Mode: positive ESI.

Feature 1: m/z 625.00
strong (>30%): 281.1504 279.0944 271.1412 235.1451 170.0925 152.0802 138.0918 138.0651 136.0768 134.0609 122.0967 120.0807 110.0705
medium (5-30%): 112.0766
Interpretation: Likely inorganic or metal-containing ion. A better scan would help confirm this. (p = 0.78). Elutes at 0.9 min.

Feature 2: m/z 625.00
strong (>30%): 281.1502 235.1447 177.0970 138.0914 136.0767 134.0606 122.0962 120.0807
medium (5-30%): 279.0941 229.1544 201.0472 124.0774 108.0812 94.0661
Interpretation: Likely inorganic or metal-containing ion. A better scan would help confirm this. (p = 0.78). Elutes at 0.9 min.

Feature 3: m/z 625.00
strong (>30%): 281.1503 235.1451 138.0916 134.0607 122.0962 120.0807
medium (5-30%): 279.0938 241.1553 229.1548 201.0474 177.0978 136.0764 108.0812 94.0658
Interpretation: Likely inorganic or metal-containing ion. A better scan would help confirm this. (p = 0.78). Elutes at 0.9 min.

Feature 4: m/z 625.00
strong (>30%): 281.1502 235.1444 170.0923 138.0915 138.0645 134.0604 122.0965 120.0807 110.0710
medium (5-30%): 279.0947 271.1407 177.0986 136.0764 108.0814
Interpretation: Likely inorganic or metal-containing ion. A better scan would help confirm this. (p = 0.78). Elutes at 0.9 min.

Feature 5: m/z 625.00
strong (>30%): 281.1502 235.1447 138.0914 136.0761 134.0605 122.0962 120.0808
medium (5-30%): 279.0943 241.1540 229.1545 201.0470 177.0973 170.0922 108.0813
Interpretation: Likely inorganic or metal-containing ion. A better scan would help confirm this. (p = 0.78). Elutes at 0.9 min.

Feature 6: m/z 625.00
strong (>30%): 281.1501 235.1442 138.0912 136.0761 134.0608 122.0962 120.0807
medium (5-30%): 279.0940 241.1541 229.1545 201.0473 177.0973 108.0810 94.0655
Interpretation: Likely inorganic or metal-containing ion. A better scan would help confirm this. (p = 0.78). Elutes at 0.9 min.

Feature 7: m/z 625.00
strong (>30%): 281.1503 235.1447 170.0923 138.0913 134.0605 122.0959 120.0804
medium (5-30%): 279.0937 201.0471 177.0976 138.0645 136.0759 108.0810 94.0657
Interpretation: Likely inorganic or metal-containing ion. A better scan would help confirm this. (p = 0.78). Elutes at 0.9 min.

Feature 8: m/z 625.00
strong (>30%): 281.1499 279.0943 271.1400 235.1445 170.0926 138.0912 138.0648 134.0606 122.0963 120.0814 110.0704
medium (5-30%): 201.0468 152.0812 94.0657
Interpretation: Likely inorganic or metal-containing ion. A better scan would help confirm this. (p = 0.78). Elutes at 0.9 min.

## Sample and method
Source given for the study: cover crops
Setting: hydroponic
Method: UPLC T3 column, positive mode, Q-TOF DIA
Material: root exudate
Title: CoverCrop RootExudates LCMS/MS DIA
